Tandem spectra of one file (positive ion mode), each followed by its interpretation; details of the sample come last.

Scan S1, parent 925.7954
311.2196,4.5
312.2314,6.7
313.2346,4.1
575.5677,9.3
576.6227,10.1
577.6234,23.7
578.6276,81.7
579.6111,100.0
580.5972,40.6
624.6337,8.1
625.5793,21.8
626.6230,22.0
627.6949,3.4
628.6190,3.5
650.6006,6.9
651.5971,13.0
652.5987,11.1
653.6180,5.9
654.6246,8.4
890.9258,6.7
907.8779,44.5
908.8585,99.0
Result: Tentative composition C58H105N2O6+. This ion alone may not settle the call. RT = 70.2 min

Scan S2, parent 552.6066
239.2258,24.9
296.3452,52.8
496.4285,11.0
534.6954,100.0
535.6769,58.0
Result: Likely inorganic or metal-containing ion. RT = 70.3 min

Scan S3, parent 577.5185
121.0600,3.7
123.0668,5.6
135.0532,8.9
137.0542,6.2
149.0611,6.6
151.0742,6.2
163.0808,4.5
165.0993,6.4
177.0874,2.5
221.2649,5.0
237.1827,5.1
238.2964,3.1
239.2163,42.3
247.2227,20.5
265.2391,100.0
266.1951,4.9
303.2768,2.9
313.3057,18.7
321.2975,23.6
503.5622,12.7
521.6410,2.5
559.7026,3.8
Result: Composition C37H69O4+; not identified further. A better scan would help confirm this. RT = 70.4 min

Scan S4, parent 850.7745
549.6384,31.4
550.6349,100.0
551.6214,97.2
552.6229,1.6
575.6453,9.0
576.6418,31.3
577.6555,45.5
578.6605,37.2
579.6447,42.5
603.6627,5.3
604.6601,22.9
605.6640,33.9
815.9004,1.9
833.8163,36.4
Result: Tentative composition C53H102NO6+. The selected precursor is its M+2 isotope peak. RT = 70.4 min

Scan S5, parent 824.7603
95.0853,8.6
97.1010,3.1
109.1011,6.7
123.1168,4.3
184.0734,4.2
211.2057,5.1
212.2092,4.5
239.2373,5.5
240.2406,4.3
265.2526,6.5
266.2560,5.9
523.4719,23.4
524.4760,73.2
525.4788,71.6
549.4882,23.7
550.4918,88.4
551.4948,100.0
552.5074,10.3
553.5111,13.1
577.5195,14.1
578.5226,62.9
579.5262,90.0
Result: Tentative composition C51H100NO6+. The selected precursor is its M+2 isotope peak. RT = 70.3 min

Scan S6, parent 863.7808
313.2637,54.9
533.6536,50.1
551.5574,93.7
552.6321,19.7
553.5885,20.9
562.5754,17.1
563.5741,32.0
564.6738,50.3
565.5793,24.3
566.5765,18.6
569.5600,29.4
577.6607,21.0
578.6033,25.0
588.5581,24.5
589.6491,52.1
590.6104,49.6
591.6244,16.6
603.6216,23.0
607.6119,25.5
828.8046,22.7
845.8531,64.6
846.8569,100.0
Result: Tentative composition C53H103N2O6+. This ion alone may not settle the call. RT = 70.4 min

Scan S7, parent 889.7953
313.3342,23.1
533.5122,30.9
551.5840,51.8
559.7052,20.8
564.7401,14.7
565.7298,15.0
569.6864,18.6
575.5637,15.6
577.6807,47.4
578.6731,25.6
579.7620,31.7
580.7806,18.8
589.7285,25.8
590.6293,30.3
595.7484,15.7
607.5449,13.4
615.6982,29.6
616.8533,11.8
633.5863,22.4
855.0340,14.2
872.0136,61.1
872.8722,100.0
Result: Tentative composition C55H105N2O6+. This ion alone may not settle the call. RT = 70.4 min

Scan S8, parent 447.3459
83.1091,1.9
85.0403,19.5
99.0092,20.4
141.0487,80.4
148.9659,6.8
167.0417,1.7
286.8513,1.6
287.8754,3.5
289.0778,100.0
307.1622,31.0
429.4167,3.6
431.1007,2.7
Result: Tentative composition C28H47O4+. A better scan would help confirm this. Much of the strong signal is not assigned to this ion. RT = 70.3 min

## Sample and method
Species: Homo sapiens
MS platform: LTQ Orbitrap Velos
Method: lipidomics, positive mode
Treatment: MERS-CoV expressing RFP infection
Time: 3 hours
Material: Calu-3 2B4 cells
Project: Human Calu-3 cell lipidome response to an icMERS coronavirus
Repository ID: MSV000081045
